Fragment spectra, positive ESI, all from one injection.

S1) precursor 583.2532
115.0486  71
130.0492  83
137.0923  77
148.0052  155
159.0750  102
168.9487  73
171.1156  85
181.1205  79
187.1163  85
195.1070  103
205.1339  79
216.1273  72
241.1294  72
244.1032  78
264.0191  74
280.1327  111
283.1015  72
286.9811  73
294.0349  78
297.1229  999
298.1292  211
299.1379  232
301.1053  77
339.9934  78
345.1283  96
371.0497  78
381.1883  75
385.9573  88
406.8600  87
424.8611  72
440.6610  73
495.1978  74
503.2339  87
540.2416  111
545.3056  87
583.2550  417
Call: Likely formula C33H34N4O6 ([M+H]+, ion C33H35N4O6+). It comes off at 3.9 min.
Peaks:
583.2550 precursor
495.1978 C29H27N4O4+
345.1283 C26H17O+
299.1379 C17H19N2O3+
297.1229 C17H17N2O3+
283.1015 C11H15N4O5+
280.1327 C18H18NO2+
241.1294 C10H17N4O3+
205.1339 C12H17N2O+
195.1070 C5H15N4O4+
171.1156 C13H15+
159.0750 C6H11N2O3+
137.0923 C4H13N2O3+
130.0492 C5H8NO3+
115.0486 C4H7N2O2+

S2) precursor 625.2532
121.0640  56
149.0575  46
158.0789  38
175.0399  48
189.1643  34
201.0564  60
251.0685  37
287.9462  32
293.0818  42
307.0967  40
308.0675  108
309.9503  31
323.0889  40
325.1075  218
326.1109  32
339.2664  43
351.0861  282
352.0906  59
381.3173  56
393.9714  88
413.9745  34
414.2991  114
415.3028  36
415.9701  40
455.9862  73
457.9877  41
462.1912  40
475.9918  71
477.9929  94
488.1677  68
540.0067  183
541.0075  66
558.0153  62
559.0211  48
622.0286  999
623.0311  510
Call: Best ion formula, uncertain: C36H37N2O8+. Much of the strong signal is not assigned to this ion. It comes off at 3.8 min.

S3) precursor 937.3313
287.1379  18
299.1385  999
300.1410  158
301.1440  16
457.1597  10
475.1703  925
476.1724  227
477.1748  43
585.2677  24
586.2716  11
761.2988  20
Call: Tentatively Bilirubin diglucuronide, C=CC1=C(C)C(=Cc2[nH]c(Cc3[nH]c(C=C4NC(=O)C(C)=C4C=C)c(C)c3CCC(=O)OC3OC(C(=O)O)C(O)C(O)C3O)c(CCC(=O)OC3OC(C(=O)O)C(O)C(O)C3O)c2C)NC1=O or a related isomer (C45H52N4O18, [M+H]+). It comes off at 3.6 min.
Candidates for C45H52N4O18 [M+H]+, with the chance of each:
Bilirubin diglucuronide, C=CC1=C(C)C(=Cc2[nH]c(Cc3[nH]c(C=C4NC(=O)C(C)=C4C=C)c(C)c3CCC(=O)OC3OC(C(=O)O)C(O)C(O)C3O)c(CCC(=O)OC3OC(C(=O)O)C(O)C(O)C3O)c2C)NC1=O 0.30
C=CC1=C(C)C(OC(=O)C2OC(O)C(O)C(O)C2O)=NC1=Cc1[nH]c(Cc2[nH]c(C=C3N=C(OC(=O)C4OC(O)C(O)C(O)C4O)C(C=C)=C3C)c(C)c2CCC(=O)O)c(CCC(=O)O)c1C 0.04
other 0.66
Peaks:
299.1385 C17H19N2O3+

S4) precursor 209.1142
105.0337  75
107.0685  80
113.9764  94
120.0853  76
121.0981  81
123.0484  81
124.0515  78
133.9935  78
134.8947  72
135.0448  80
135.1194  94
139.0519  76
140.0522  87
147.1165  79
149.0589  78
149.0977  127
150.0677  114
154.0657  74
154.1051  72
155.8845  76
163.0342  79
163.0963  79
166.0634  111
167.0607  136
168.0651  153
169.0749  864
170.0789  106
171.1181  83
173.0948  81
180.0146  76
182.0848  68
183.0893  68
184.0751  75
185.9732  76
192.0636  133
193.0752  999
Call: No confident match or formula. It comes off at 3.8 min.

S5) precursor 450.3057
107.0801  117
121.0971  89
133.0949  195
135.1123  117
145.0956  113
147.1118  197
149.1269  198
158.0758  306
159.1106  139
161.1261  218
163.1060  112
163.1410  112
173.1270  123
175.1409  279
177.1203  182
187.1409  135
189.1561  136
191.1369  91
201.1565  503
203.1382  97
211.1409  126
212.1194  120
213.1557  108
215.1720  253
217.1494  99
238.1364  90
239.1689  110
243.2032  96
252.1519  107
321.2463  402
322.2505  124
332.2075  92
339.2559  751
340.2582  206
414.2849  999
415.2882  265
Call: Precursor loses 2 H2O to 414.2849. Fragments with one fitting formula: 163.1060 C6H15N2O3+, 149.1269 C6H17N2O2+, 147.1118 C6H15N2O2+, 145.0956 C6H13N2O2+, 107.0801 C3H11N2O2+. It comes off at 4.3 min.

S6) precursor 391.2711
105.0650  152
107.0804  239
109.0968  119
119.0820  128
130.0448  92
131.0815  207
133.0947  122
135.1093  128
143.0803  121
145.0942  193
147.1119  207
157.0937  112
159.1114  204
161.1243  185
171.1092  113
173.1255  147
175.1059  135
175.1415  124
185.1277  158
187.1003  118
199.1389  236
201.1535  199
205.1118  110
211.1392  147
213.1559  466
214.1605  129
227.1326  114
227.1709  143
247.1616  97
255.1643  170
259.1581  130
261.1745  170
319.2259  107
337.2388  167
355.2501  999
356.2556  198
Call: Precursor loses 2 H2O to 355.2501, 3 H2O to 337.2388. Fragments with one fitting formula: 147.1119 C6H15N2O2+, 107.0804 C3H11N2O2+, 105.0650 C3H9N2O2+. It comes off at 4.2 min.

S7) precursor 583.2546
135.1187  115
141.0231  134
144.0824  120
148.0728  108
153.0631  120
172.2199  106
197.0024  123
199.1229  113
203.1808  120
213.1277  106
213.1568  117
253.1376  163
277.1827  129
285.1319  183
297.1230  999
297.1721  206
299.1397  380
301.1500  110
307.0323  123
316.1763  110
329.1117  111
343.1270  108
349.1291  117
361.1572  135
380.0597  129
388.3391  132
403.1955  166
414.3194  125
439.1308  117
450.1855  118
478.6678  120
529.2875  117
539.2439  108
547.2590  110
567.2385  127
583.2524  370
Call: Best ion formula, uncertain: C33H35N4O6+. It comes off at 4.0 min.
Peaks:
583.2524 precursor
567.2385 C33H33N3O6+•
403.1955 C20H27N4O5+
361.1572 C27H21O+
349.1291 C19H17N4O3+
343.1270 C18H19N2O5+
329.1117 C17H17N2O5+
316.1763 C15H26NO6+
301.1500 C12H21N4O5+
299.1397 C17H19N2O3+
297.1230 C17H17N2O3+
277.1827 C20H23N+•
253.1376 C9H21N2O6+
213.1277 C15H17O+
199.1229 C13H15N2+

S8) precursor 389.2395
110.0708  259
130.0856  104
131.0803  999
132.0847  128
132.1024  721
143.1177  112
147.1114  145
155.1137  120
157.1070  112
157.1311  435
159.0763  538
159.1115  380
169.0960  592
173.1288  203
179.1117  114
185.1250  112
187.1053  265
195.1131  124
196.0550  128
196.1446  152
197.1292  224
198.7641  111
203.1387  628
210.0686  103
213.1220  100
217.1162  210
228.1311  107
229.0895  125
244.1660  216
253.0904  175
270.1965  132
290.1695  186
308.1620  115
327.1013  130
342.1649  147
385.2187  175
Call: Likely formula C17H32N4O6 ([M+H]+, ion C17H33N4O6+). Class: Polypeptides. A better scan would help confirm this. It comes off at 2.0 min.
Peaks:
290.1695 C12H24N3O5+
217.1162 C9H17N2O4+
213.1220 C10H17N2O3+
203.1387 C9H19N2O3+
197.1292 C10H17N2O2+
196.1446 C10H18N3O+
196.0550 C4H10N3O6+
195.1131 C10H15N2O2+
173.1288 C8H17N2O2+
169.0960 C8H13N2O2+
159.1115 C7H15N2O2+
159.0763 C6H11N2O3+
157.1070 C6H13N4O+
147.1114 C6H15N2O2+
143.1177 C7H15N2O+
132.1024 C6H14NO2+
131.0803 C5H11N2O2+
130.0856 C6H12NO2+
110.0708 C5H8N3+

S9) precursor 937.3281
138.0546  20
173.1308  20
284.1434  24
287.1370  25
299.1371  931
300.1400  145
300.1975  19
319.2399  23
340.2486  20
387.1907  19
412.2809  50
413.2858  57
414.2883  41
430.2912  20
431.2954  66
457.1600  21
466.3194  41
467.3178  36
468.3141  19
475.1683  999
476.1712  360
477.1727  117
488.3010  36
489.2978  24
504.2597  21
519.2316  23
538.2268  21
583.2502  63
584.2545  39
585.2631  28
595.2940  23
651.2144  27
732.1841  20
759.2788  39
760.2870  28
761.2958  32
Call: Tentatively Bilirubin diglucuronide, C=CC1=C(C)C(=Cc2[nH]c(Cc3[nH]c(C=C4NC(=O)C(C)=C4C=C)c(C)c3CCC(=O)OC3OC(C(=O)O)C(O)C(O)C3O)c(CCC(=O)OC3OC(C(=O)O)C(O)C(O)C3O)c2C)NC1=O or a related isomer (C45H52N4O18, [M+H]+). Class: Tetrapyrroles and derivatives. It comes off at 3.5 min.
Candidates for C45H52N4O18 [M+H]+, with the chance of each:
Bilirubin diglucuronide, C=CC1=C(C)C(=Cc2[nH]c(Cc3[nH]c(C=C4NC(=O)C(C)=C4C=C)c(C)c3CCC(=O)OC3OC(C(=O)O)C(O)C(O)C3O)c(CCC(=O)OC3OC(C(=O)O)C(O)C(O)C3O)c2C)NC1=O 0.30
C=CC1=C(C)C(OC(=O)C2OC(O)C(O)C(O)C2O)=NC1=Cc1[nH]c(Cc2[nH]c(C=C3N=C(OC(=O)C4OC(O)C(O)C(O)C4O)C(C=C)=C3C)c(C)c2CCC(=O)O)c(CCC(=O)O)c1C 0.04
other 0.66
Peaks:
466.3194 C32H40N3+
431.2954 C30H39O2+
414.2883 C28H36N3+
299.1371 C17H19N2O3+

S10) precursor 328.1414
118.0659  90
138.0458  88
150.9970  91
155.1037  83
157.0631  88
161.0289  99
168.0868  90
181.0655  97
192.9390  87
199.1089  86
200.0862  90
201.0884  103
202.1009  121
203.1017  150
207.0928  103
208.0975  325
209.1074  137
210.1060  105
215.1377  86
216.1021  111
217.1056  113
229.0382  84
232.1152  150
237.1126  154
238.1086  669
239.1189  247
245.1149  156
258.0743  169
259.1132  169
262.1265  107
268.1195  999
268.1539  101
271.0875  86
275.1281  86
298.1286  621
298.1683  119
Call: Precursor loses C2H4O2 to 268.1195. Fragments with one fitting formula: 118.0659 C8H8N+. It comes off at 3.9 min.

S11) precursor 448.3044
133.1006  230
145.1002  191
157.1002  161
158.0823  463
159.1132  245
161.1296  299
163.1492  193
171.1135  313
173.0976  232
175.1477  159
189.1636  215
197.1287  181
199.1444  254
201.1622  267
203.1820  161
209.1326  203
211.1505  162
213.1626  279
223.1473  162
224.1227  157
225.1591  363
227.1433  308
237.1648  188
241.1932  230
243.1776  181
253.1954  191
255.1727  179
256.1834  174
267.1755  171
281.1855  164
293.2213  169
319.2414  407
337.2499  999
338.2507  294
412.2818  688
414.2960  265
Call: Tentatively glycocholic acid, CC(CCC(=O)NCC(=O)O)C1CCC2C3C(O)CC4CC(O)CCC4(C)C3CC(O)C12C or a related isomer (C26H43NO6, [M+H-H2O]+). It comes off at 3.6 min.
Peaks:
412.2818 C26H38NO3+
337.2499 C24H33O+
319.2414 C24H31+
255.1727 C18H23O+
253.1954 C19H25+
241.1932 C18H25+
237.1648 C18H21+
227.1433 C16H19O+
223.1473 C17H19+
213.1626 C16H21+
209.1326 C16H17+
201.1622 C15H21+
189.1636 C14H21+
175.1477 C13H19+
157.1002 C12H13+
145.1002 C11H13+
133.1006 C10H13+

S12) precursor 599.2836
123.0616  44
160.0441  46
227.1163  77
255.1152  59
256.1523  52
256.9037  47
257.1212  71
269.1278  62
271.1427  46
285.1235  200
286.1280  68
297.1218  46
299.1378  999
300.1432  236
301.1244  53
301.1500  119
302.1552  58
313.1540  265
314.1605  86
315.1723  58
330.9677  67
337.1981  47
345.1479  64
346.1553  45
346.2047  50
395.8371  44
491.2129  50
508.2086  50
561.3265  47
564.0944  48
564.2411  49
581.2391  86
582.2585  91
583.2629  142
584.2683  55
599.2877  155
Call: Best ion formula, uncertain: C34H39N4O6+. Class: Tetrapyrroles and derivatives. It comes off at 4.0 min.
Candidates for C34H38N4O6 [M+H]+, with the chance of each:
CN1CCC23c4c5ccc(O)c4OC2C(=NN=C2CCC4(O)C6Cc7ccc(O)c8c7C4(CCN6C)C2O8)CCC3(O)C1C5 0.40
C=CC1=C(C)C(=O)NC1=Cc1[nH]c(Cc2[nH]c(C=C3NC(=O)C(C)=C3C=C)c(C)c2CCC(=O)OC)c(CCC(=O)O)c1C 0.04
C=CC1=C(C)C(=Cc2[nH]c(Cc3[nH]c(C=C4NC(=O)C(C)=C4C=C)c(C)c3CCC(=O)O)c(CCC(=O)OC)c2C)NC1=O 0.04
C=CC1=C(C)C(=Cc2[nH]c(Cc3[nH]c(C=C4NC(=O)C(C)=C4C=C)c(C)c3CCC(=O)OC)c(CCC(=O)O)c2C)NC1=O 0.03
other 0.49
Peaks:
599.2877 precursor
583.2629 C34H37N3O6+•
582.2585 C34H36N3O6+
508.2086 C32H30NO5+
491.2129 C28H31N2O6+
345.1479 C23H21O3+
315.1723 C23H23O+
314.1605 C15H24NO6+
313.1540 C18H21N2O3+
301.1500 C12H21N4O5+
299.1378 C17H19N2O3+
297.1218 C17H17N2O3+
285.1235 C16H17N2O3+
271.1427 C16H19N2O2+
269.1278 C16H17N2O2+
255.1152 C20H15+
227.1163 C14H15N2O+

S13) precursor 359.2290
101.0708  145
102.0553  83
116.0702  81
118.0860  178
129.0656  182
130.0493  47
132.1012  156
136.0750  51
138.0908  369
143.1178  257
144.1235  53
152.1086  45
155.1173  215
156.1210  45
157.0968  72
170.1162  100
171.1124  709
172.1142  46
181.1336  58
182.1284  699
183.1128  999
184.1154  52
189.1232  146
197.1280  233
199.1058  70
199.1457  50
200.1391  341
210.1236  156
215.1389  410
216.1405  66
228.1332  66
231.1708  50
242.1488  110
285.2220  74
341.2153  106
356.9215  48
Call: Best ion formula, uncertain: C16H31N4O5+. It comes off at 2.1 min.
Candidates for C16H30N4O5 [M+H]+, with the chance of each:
CC(C)CC(NC(=O)CNC(=O)C(CC(C)C)NC(=O)CN)C(=O)O 0.20
other 0.80
Peaks:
341.2153 C16H29N4O4+
242.1488 C11H20N3O3+
231.1708 C11H23N2O3+
228.1332 C10H18N3O3+
215.1389 C10H19N2O3+
210.1236 C10H16N3O2+
200.1391 C9H18N3O2+
199.1058 C9H15N2O3+
197.1280 C10H17N2O2+
189.1232 C8H17N2O3+
183.1128 C9H15N2O2+
182.1284 C9H16N3O+
181.1336 C10H17N2O+
171.1124 C8H15N2O2+
170.1162 C9H16NO2+
157.0968 C7H13N2O2+
155.1173 C8H15N2O+
143.1178 C7H15N2O+
138.0908 C8H12NO+
136.0750 C8H10NO+
132.1012 C6H14NO2+
130.0493 C5H8NO3+
129.0656 C5H9N2O2+
118.0860 C5H12NO2+
116.0702 C5H10NO2+
102.0553 C4H8NO2+
101.0708 C4H9N2O+

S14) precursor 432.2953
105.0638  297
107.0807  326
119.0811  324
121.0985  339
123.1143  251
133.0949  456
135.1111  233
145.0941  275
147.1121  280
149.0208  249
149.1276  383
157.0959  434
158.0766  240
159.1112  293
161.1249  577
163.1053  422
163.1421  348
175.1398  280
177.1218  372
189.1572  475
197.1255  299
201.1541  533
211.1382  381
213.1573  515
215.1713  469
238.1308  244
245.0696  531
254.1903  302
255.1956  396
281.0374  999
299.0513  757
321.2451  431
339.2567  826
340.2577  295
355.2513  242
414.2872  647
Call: Fragments with one fitting formula: 149.1276 C6H17N2O2+, 107.0807 C3H11N2O2+. It comes off at 4.3 min.

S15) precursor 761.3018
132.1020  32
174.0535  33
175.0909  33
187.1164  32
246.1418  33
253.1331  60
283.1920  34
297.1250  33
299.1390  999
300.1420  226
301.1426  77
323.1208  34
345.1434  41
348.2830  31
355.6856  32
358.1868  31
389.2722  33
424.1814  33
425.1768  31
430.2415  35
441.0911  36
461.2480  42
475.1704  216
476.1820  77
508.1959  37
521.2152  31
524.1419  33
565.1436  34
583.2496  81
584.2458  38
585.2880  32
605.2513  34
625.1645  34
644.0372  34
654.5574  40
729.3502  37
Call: Likely formula C39H44N4O12 ([M+H]+, ion C39H45N4O12+). Class: Tetrapyrroles and derivatives. It comes off at 4.4 min.
Candidates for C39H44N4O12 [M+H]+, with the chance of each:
Bilirubin glucuronide, C=CC1=C(C)C(=Cc2[nH]c(Cc3[nH]c(C=C4NC(=O)C(C)=C4C=C)c(C)c3CCC(=O)O)c(CCC(=O)OC3OC(C(=O)O)C(O)C(O)C3O)c2C)NC1=O 0.23
mono(glucosyluronic acid)bilirubin, C=CC1=C(C)C(=Cc2[nH]c(Cc3[nH]c(C=C4NC(=O)C(C)=C4C=C)c(C)c3CCC(=O)OC3OC(C(=O)O)C(O)C(O)C3O)c(CCC(=O)O)c2C)NC1=O 0.13
C=CC1=C(C)C(=Cc2[nH]c(Cc3[nH]c(C=C4NC(=O)C(C)=C4C=C)c(C)c3CCC(=O)O)c(CCC(=O)OC3C(O)OC(C(=O)O)C(O)C3O)c2C)NC1=O 0.06
C=CC1=C(C)C(=Cc2[nH]c(Cc3[nH]c(C=C4NC(=O)C(C)=C4C=C)c(C)c3CCC(=O)OC3C(O)C(O)OC(C(=O)O)C3O)c(CCC(=O)O)c2C)NC1=O 0.04
other 0.54
Peaks:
345.1434 C18H21N2O5+
299.1390 C17H19N2O3+
253.1331 C16H17N2O+

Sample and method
Source: Homo sapiens
Mass spectrometer: maXis
Preparation in this study: C18 reversed-phase LC-MS/MS, positive polarity, maXis instrument.
Sample metadata: material: stool; method: C18 LC-MS/MS, positive mode, maXis; clinical group: inflammatory bowel disease
Dataset: IBD Biobank Stool Samples - C18-LC-MS/MS Positive Polarity
Keywords: Human, IBD, Stool
